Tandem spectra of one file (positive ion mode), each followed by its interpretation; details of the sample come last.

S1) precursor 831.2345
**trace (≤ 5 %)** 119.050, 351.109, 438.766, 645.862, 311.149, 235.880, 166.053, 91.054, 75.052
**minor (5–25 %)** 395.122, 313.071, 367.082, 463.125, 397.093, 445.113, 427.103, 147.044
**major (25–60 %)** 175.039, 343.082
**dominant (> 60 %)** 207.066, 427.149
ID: C39H43O20+; most likely C39H42O20 as [M+H]+. No structure assigned. This scan alone may not settle the call. Eluted at 2.6 min.
Possible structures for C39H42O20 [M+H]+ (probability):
- 7-O-(6-sinapoylglucosyl)isoscoparin, COc1cc(-c2cc(=O)c3c(O)c(C4OC(CO)C(O)C(O)C4O)c(OC4OC(COC(=O)C=Cc5cc(OC)c(O)c(OC)c5)C(O)C(O)C4O)cc3o2)ccc1O: 0.18
- COc1cc(-c2cc(=O)c3c(O)c(C4OC(CO)C(O)C(O)C4OC4OC(COC(=O)C=Cc5cc(OC)c(O)c(OC)c5)C(O)C(O)C4O)c(O)cc3o2)ccc1O (in silico): 0.09
- something else: 0.73

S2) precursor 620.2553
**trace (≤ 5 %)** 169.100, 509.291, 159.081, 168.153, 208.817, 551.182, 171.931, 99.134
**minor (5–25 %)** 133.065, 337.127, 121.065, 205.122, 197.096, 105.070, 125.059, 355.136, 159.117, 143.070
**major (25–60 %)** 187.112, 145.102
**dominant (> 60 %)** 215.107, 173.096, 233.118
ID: Main product ions: 233.118 C14H17O3+, 215.107 C14H15O2+, 173.096 C12H13O+. C27H42NO15+; most likely C27H38O15 as [M+NH4]+. No structure assigned. Eluted at 3.2 min.

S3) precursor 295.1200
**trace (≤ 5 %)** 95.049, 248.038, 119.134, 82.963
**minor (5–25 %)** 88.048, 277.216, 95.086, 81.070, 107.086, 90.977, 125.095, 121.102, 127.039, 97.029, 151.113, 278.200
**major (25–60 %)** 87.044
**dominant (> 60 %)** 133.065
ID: Best ion formula, uncertain: C16H15N4O2+. The call may need more than this one scan. Eluted at 4.8 min.

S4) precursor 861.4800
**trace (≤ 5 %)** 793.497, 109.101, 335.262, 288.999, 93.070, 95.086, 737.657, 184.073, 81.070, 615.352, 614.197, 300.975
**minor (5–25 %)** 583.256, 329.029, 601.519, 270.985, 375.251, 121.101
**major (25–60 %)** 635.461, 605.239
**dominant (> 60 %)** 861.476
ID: By mass alone: 121.101 C9H13+, 109.101 C8H13+, 93.070 C7H9+. Eluted at 7.7 min.

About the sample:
Sample origin: Cucumis melo (melon)
Instrument: Q Exactive
Study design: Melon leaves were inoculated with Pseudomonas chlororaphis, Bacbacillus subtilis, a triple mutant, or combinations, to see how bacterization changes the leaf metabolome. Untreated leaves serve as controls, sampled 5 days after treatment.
Material: leaves
Treatment: Pseudomonas chlororaphis 1606 alone
Time: 5 days
Study: bacterized leaves
MassIVE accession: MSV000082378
